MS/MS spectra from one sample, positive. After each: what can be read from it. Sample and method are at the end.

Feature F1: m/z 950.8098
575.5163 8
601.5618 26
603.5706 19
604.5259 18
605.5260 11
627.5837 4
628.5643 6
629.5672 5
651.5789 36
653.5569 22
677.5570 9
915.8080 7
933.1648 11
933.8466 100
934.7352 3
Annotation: Tentative composition C61H106NO6+. The selected precursor is its M+2 isotope peak. Eluted at 27.3 min.

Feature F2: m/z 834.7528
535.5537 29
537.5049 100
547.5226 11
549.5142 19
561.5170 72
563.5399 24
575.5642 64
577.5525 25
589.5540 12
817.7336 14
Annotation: Composition C52H100NO6+; not identified further. This scan alone may not settle the call. Eluted at 27.4 min.

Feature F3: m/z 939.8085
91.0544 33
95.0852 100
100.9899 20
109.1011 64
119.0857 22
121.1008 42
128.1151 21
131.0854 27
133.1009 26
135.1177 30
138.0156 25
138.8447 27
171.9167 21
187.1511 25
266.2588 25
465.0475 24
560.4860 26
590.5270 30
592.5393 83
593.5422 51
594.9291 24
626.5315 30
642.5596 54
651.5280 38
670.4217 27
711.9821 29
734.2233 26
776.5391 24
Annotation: Tentative composition C59H107N2O6+. Another ion of the same compound would help confirm this. (p = 0.72). Eluted at 27.4 min.
Peak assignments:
- 91.0544: C7H7+
- 95.0852: C7H11+
- 109.1011: C8H13+
- 119.0857: C9H11+
- 121.1008: C9H13+
- 131.0854: C10H11+
- 133.1009: C10H13+
- 135.1177: C10H15+
- 560.4860: C32H66NO6+
- 593.5422: C40H69N2O+
- 642.5596: C42H74O4+•
- 651.5280: C38H71N2O6+

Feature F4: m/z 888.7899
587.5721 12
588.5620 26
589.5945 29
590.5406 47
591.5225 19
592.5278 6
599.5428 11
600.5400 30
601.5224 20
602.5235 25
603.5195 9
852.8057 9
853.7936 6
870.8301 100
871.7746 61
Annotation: Tentative composition C56H104NO6+. The selected precursor is its M+2 isotope peak. Eluted at 27.4 min.

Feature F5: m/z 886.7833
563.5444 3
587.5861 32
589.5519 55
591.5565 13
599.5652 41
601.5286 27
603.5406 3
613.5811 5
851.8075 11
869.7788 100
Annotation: Tentative composition C56H104NO6+. Eluted at 27.4 min.

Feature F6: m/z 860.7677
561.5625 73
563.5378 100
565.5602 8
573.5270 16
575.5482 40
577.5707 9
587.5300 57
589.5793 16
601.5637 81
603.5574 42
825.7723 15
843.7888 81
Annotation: Tentative composition C54H102NO6+. Eluted at 27.4 min.

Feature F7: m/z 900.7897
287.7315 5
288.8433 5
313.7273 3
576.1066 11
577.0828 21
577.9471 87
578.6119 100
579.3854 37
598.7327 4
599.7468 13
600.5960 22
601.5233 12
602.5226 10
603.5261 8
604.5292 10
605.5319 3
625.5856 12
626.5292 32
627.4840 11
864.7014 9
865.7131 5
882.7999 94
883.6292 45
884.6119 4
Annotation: Tentative composition C57H104NO6+. The selected precursor is its M+2 isotope peak. Eluted at 27.4 min.

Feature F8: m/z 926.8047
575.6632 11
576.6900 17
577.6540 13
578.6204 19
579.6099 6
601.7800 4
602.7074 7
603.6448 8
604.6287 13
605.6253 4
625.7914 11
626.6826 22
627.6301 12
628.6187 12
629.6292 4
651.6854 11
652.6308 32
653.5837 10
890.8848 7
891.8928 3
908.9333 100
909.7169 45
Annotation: Tentative composition C59H106NO6+. The selected precursor is its M+2 isotope peak. Eluted at 27.3 min.

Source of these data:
Source: Homo sapiens
Sample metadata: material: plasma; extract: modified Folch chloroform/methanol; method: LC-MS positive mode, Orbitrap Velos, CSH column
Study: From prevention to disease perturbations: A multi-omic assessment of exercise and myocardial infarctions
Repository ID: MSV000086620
